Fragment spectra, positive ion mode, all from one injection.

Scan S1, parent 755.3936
{115.0857, 6} <C5H11N2O+>,{167.0830, 7} <C13H11+>,{168.0518, 4} <C5H6N5O2+>,{183.1165, 4} <C14H15+>,{184.1085, 4} <C8H14N3O2+>,{201.1219, 4}
{203.0638, 8},{209.0595, 4} <C14H9O2+>,{212.1001, 25},{229.1168, 5},{229.1510, 51},{230.1539, 9}
{244.1249, 9} <C5H18N5O6+>,{254.1482, 4} <C12H20N3O3+>,{288.1582, 6},{300.1237, 4},{309.1513, 9},{310.1264, 6}
{326.1742, 6},{343.1902, 7},{343.2067, 6},{351.2057, 5},{354.1629, 4},{378.2229, 5}
{423.2189, 5},{440.2454, 43},{441.2549, 14},{442.2439, 4},{472.2414, 4},{527.2468, 6}
{528.2484, 5},{636.2859, 6} <C29H42N5O11+>,{737.3881, 5} <C33H53N8O11+>,{753.3520, 6},{753.4471, 12},{755.3928, 100} <C33H55N8O12+ precursor>
What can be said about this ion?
Ion C33H55N8O12+, likely [M+H]+ of C33H54N8O12; structure open. A better scan would help confirm this. It comes off at 2.8 min.

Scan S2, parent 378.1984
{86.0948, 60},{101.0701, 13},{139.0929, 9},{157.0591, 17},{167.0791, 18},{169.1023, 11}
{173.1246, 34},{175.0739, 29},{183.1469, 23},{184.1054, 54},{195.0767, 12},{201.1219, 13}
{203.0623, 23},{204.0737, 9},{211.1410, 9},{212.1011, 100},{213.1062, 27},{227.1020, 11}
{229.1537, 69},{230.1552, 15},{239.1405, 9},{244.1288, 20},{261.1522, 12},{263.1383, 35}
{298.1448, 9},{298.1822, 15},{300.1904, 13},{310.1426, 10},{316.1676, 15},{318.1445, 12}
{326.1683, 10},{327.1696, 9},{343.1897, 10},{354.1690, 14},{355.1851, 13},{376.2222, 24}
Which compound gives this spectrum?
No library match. No confident formula. Low-mass fragments fit 101.0701 C4H9N2O+, 86.0948 C5H12N+. Commonly read as 86.0948 (leucine or isoleucine immonium), though other structures fit. It comes off at 2.8 min.

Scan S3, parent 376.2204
{86.0921, 6},{104.0511, 6},{110.0686, 7},{116.0638, 12},{120.0691, 6},{132.1044, 8}
{150.0601, 5},{167.0584, 5} <C11H7N2+>,{169.1199, 4},{183.1525, 10},{185.1590, 9},{201.1276, 4} <C14H17O+>
{207.7963, 6},{213.1555, 12},{217.1344, 23} <C13H17N2O+>,{218.1383, 11},{229.1204, 11} <C15H17O2+>,{229.1523, 83} <C11H21N2O3+>
{230.1518, 11} <C15H20NO+>,{245.1259, 24} <C14H17N2O2+>,{246.1317, 11},{249.1202, 4} <C13H17N2O3+>,{255.1271, 5},{256.1274, 7} <C11H18N3O4+>
{261.1654, 4},{279.1197, 5},{284.1074, 6},{298.2074, 5},{303.1341, 4} <C16H19N2O4+>,{317.1239, 6}
{326.1682, 6},{328.2466, 5},{355.1926, 5},{360.1590, 4},{373.1853, 4},{376.2207, 100} <C20H30N3O4+ precursor>
Annotation?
Ion C20H30N3O4+, likely [M+H]+ of C20H29N3O4; structure open. It comes off at 2.9 min.
Ranked candidates for C20H29N3O4 [M+H]+: Phe-Pro-Ile, CCC(C)C(NC(=O)C1CCCN1C(=O)C(N)Cc1ccccc1)C(=O)O, p=38%; CC(C)C(NC(=O)C1CCN(C(=O)C(N)Cc2ccccc2)CC1)C(=O)O, p=15%; none of these, p=47%

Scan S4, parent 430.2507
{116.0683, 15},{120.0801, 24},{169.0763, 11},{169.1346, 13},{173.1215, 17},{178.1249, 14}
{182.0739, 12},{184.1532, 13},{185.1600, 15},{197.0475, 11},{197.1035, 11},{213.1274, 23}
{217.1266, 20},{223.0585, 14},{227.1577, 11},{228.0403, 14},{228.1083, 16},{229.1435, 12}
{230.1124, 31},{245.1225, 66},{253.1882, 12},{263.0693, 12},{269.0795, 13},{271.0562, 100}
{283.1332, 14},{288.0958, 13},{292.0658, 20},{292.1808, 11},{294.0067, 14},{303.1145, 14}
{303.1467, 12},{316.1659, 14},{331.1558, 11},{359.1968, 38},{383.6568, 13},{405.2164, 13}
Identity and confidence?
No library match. No confident formula. Low-mass fragments fit 169.1346 C9H17N2O+, 116.0683 C5H10NO2+. It comes off at 2.9 min.

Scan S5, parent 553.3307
{155.1160, 11},{183.1131, 15} <C9H15N2O2+>,{200.1401, 57},{201.1412, 10},{211.1422, 6} <C11H19N2O2+>,{215.1372, 8} <C10H19N2O3+>
{217.0763, 4},{222.1215, 8},{228.1300, 43} <C5H18N5O5+>,{229.1522, 34},{250.0775, 4},{250.1151, 10}
{260.1005, 5},{264.0840, 4},{281.0966, 4},{308.1939, 5},{312.1438, 4} <C15H22NO6+>,{325.1774, 5} <C16H25N2O5+>
{326.2047, 100},{327.2108, 18},{330.1543, 4},{341.1787, 4},{342.1365, 4},{360.1943, 8}
{390.2199, 5},{404.2236, 6},{432.1725, 4},{437.7359, 11},{438.7289, 5},{448.2378, 4} <C23H34N3O6+>
{469.2490, 4},{535.2815, 6},{545.9478, 4},{551.3055, 10},{551.7863, 7},{553.3286, 12} <C26H45N6O7+ precursor>
Which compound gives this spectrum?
Ion C26H45N6O7+, likely [M+H]+ of C26H44N6O7; structure open. A better scan would help confirm this. It comes off at 3.0 min.
Ranked candidates for C26H44N6O7 [M+H]+: CCC(C)C(NC(=O)C(N)CC(N)=O)C(=O)N1CCCC1C(=O)N1CCCC1C(=O)NC(CC(C)C)C(=O)O, p=26%; CCC(C)C(NC(=O)C1CCCN1C(=O)C1CCCN1C(=O)C(NC(=O)C(N)CC(N)=O)C(C)CC)C(=O)O (in silico), p=4%; none of these, p=70%

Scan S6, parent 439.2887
{101.0664, 14},{133.0654, 33} <C9H9O+>,{143.1127, 10},{153.1322, 18},{155.1533, 18} <C9H19N2+>,{157.0926, 20}
{158.0559, 11} <C5H8N3O3+>,{166.0839, 56},{170.1274, 19} <C8H16N3O+>,{173.0851, 9},{183.1405, 63},{188.0710, 17} <C11H10NO2+>
{197.1196, 18},{200.1422, 20} <C14H18N+>,{201.1187, 21},{202.1453, 19},{209.9550, 14},{211.1433, 36} <C11H19N2O2+>
{213.1485, 39} <C12H21O3+>,{226.1091, 15},{229.1528, 60} <C11H21N2O3+>,{230.1568, 12},{246.1549, 14},{255.1043, 13}
{261.2473, 15},{289.1219, 13},{311.2003, 12},{323.1736, 16} <C15H23N4O4+>,{323.2108, 16} <C21H27N2O+>,{324.2284, 39} <C17H30N3O3+>
{326.1931, 17} <C17H28NO5+>,{326.2361, 34},{340.1631, 20},{357.0394, 15},{400.1671, 11},{439.2866, 100} <C22H39N4O5+ precursor>
Which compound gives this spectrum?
Ion C22H39N4O5+, likely [M+H]+ of C22H38N4O5; structure open. Likely class: Polypeptides. A better scan would help confirm this. It comes off at 3.0 min.

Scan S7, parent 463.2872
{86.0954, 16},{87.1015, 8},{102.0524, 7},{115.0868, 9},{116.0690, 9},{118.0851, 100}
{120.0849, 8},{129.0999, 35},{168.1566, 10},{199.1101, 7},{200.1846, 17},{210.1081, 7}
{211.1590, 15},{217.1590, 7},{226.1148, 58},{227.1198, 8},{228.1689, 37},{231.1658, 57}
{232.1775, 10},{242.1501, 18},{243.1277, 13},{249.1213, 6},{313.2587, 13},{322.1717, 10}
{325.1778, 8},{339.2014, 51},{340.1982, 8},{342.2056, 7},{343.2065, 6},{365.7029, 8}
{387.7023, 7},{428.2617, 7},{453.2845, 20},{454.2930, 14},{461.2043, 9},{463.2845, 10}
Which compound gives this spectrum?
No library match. No confident formula. Low-mass fragments fit 118.0851 C5H12NO2+, 116.0690 C5H10NO2+, 115.0868 C5H11N2O+, 86.0954 C5H12N+. Commonly read as 86.0954 (leucine or isoleucine immonium), though other structures fit. It comes off at 3.1 min.

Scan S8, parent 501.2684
{116.0679, 4},{120.0790, 8} <C8H10N+>,{127.0849, 10},{136.0719, 19},{155.0810, 11} <C7H11N2O2+>,{169.1339, 16} <C9H17N2O+>
{170.1382, 6},{181.0909, 17},{183.1427, 4},{213.1619, 7} <C16H21+>,{215.1080, 7} <C14H15O2+>,{215.1378, 100}
{216.1385, 17},{226.1573, 8} <C16H20N+>,{227.0986, 5},{230.1102, 7},{235.1393, 5} <C9H15N8+>,{253.0788, 5}
{254.1452, 4},{255.1229, 4} <C14H15N4O+>,{261.1435, 5} <C12H17N6O+>,{272.1580, 85} <C13H18N7+>,{273.1619, 20},{275.1030, 4}
{292.1248, 25},{338.1292, 4} <C22H16N3O+>,{360.1887, 4} <C20H22N7+>,{383.1595, 4} <C22H19N6O+>,{385.2387, 15} <C25H29N4+>,{387.2686, 5}
{394.2303, 5} <C21H28N7O+>,{421.1654, 12},{422.1709, 6},{465.2675, 4},{484.3141, 5},{497.4577, 5}
Best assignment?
Ion formula probably C27H33N8O2+. A better scan would help confirm this. It comes off at 3.1 min.
Ranked candidates for C27H32N8O2 [M+H]+: CCc1nc(N)nc(N)c1-c1ccc(OCCCOc2ccc(-c3c(N)nc(N)nc3CC)cc2)cc1, p=20%; none of these, p=80%

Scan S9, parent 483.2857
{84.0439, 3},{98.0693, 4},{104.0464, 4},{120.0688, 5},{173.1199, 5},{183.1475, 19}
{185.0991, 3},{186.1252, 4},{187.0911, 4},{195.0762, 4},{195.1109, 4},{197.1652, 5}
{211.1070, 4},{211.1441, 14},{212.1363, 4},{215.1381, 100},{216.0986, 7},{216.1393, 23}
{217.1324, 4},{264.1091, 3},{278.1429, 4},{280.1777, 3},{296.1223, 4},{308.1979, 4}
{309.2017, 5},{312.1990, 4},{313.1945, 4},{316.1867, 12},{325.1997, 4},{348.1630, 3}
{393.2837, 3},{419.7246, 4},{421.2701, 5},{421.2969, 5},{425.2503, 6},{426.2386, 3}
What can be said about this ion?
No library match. Candidate ion formulas, none certain: C28H39N2O5+, score 0.12. It comes off at 3.1 min.

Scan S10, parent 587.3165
{127.0829, 5},{155.0805, 17} <C7H11N2O2+>,{175.1027, 5},{183.0965, 5},{183.1231, 7} <C8H15N4O+>,{183.1506, 17} <C10H19N2O+>
{186.0813, 6},{205.1049, 8},{211.1351, 6},{215.1345, 12},{218.1408, 5},{227.1179, 5} <C14H15N2O+>
{228.0886, 5},{228.1266, 8},{229.1520, 17},{230.1127, 6} <C9H16N3O4+>,{245.1338, 15},{246.1195, 6} <C8H16N5O4+>
{247.1107, 6} <C18H15O+>,{252.1338, 11} <C12H18N3O3+>,{261.1316, 6},{264.0952, 5},{269.1617, 6},{277.0418, 6} <C12H9N2O6+>
{284.1825, 5},{286.1280, 6},{286.1769, 48},{287.1835, 15},{302.1573, 6},{303.1527, 6}
{344.1779, 6} <C15H26N3O6+>,{359.7008, 5},{360.1987, 5},{408.2554, 6},{453.2714, 6},{587.3145, 100} <C29H43N6O7+ precursor>
Best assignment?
Ion C29H43N6O7+, likely [M+H]+ of C29H42N6O7; structure open. A better scan would help confirm this. It comes off at 3.1 min.
Ranked candidates for C29H42N6O7 [M+H]+: CC(C)CC(NC(=O)C1CCCN1C(=O)C(Cc1ccccc1)NC(=O)C1CCCN1C(=O)CN)C(=O)NCC(=O)O (in silico), p=10%; CCC(C)C(NC(=O)C1CCCN1C(=O)C(Cc1ccccc1)NC(=O)C1CCCN1C(=O)CN)C(=O)NCC(=O)O (in silico), p=5%; none of these, p=85%

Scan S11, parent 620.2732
{116.0714, 32} <C5H10NO2+>,{164.9566, 12},{215.1327, 13} <C9H19N4S+>,{217.1336, 87},{227.9205, 28},{230.1085, 28}
{233.0934, 48},{244.0979, 11},{244.1305, 60},{245.1259, 87},{246.1308, 18},{246.9197, 28}
{261.0908, 22},{263.1360, 25},{267.9415, 11},{289.9429, 13},{296.1571, 27},{311.9546, 15}
{329.9601, 24},{341.1795, 89},{342.1895, 16},{351.9514, 12},{358.1458, 12},{360.1907, 100}
{361.1866, 17},{363.1792, 13},{393.9679, 22},{413.9717, 12},{456.0073, 12},{505.2075, 29}
{540.0043, 27},{558.0138, 19},{573.3030, 12},{602.2609, 13} <C29H40N5O7S+>,{603.2737, 12},{620.2734, 91} <C29H42N5O8S+ precursor>
Annotation?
Ion formula probably C29H42N5O8S+. The call may need more than this one scan. It comes off at 3.1 min.
Ranked candidates for C29H41N5O8S [M+H]+: CSCCC(NC(=O)C(N)CCC(=O)O)C(=O)N1CCCC1C(=O)NC(Cc1ccccc1)C(=O)N1CCCC1C(=O)O (in silico), p=12%; none of these, p=88%

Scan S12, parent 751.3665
{166.0843, 15},{169.1316, 6},{181.0933, 8} <C4H13N4O4+>,{186.1220, 4} <C8H16N3O2+>,{197.1314, 11} <C15H17+>,{200.1351, 4}
{209.0900, 5} <C10H13N2O3+>,{213.1588, 5} <C11H21N2O2+>,{214.1541, 4} <C10H20N3O2+>,{215.1404, 4},{217.0800, 5},{227.1212, 4}
{233.1273, 13} <C13H17N2O2+>,{244.1250, 5} <C5H18N5O6+>,{246.1382, 4},{261.1190, 28} <C9H17N4O5+>,{262.1227, 4},{263.1348, 31} <C9H19N4O5+>
{264.1407, 5},{270.1112, 8} <C16H16NO3+>,{325.1568, 4},{326.1646, 23},{342.1797, 7},{343.1862, 15}
{360.1913, 10},{391.1670, 4},{392.1868, 6},{395.2109, 4},{428.2053, 5},{440.2228, 5}
{461.2414, 16},{489.2328, 38},{490.2299, 4},{570.3307, 4},{584.2617, 4},{751.3649, 100} <C38H51N6O10+ precursor>
What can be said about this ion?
Tentatively CC(C)C(NC(=O)C1CCCN1C(=O)C(N)Cc1ccc(O)cc1)C(=O)NC(CCC(=O)O)C(=O)N1CCCC1C(=O)NC(Cc1ccccc1)C(=O)O or a related isomer (C38H50N6O10, [M+H]+). It comes off at 3.1 min.
Ranked candidates for C38H50N6O10 [M+H]+: CC(C)C(NC(=O)C1CCCN1C(=O)C(N)Cc1ccc(O)cc1)C(=O)NC(CCC(=O)O)C(=O)N1CCCC1C(=O)NC(Cc1ccccc1)C(=O)O, p=50%; CC(C)C(NC(=O)C(N)Cc1ccc(O)cc1)C(=O)N1CCCC1C(=O)NC(CCC(=O)O)C(=O)N1CCCC1C(=O)NC(Cc1ccccc1)C(=O)O, p=11%; none of these, p=39%

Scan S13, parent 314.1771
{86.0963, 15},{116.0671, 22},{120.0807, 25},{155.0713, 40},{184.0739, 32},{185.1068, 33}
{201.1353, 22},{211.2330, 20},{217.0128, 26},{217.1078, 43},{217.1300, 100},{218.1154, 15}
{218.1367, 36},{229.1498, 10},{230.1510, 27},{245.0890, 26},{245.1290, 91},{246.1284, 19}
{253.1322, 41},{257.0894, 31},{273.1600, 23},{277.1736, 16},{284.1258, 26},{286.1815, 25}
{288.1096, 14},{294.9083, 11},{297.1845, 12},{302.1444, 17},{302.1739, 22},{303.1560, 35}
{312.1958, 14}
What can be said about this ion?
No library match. No confident formula. Neutral losses: CO to 286.1815. Low-mass fragments fit 86.0963 C5H12N+. It comes off at 3.1 min.

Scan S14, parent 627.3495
{217.1319, 13} <C13H17N2O+>,{218.1345, 3},{229.1515, 53},{230.1591, 8} <C9H20N5O2+>,{245.1287, 13} <C14H17N2O2+>,{252.1324, 2}
{270.1422, 4},{286.1741, 28},{287.1773, 3},{288.1767, 2},{316.1924, 2},{337.2184, 4}
{342.1859, 2},{344.1791, 3} <C15H26N3O6+>,{383.2291, 63},{384.2290, 12},{399.2009, 3},{530.2915, 6} <C27H40N5O6+>
{531.3006, 5},{627.3488, 100} <C32H47N6O7+ precursor>
Annotation?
Ion C32H47N6O7+, likely [M+H]+ of C32H46N6O7; structure open. A better scan would help confirm this. It comes off at 3.1 min.
Ranked candidates for C32H46N6O7 [M+H]+: Isoleucine, L-prolyl-phenylalanyl-prolylglycyl-prolyl-, CCC(C)C(NC(=O)C1CCCN1C(=O)CNC(=O)C1CCCN1C(=O)C(Cc1ccccc1)NC(=O)C1CCCN1)C(=O)O, p=24%; none of these, p=76%

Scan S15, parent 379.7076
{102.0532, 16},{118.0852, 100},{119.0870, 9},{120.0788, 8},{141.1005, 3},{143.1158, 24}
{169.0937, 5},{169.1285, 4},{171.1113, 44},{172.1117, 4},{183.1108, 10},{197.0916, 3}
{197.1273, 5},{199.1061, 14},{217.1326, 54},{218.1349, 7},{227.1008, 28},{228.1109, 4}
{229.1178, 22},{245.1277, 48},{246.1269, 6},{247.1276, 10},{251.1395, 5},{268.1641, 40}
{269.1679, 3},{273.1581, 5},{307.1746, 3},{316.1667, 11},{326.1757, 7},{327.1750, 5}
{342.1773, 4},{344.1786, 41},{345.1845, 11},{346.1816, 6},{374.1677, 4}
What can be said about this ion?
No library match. No confident formula. Low-mass fragments fit 118.0852 C5H12NO2+, 102.0532 C4H8NO2+. It comes off at 3.1 min.

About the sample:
Source: Staphylococcus aureus
Instrument: maXis
This injection: extract: ethyl acetate/methanol 50/50, SPE Oasis HLB; material: bacterial isolate extract; clinical group: atopic dermatitis
Dataset: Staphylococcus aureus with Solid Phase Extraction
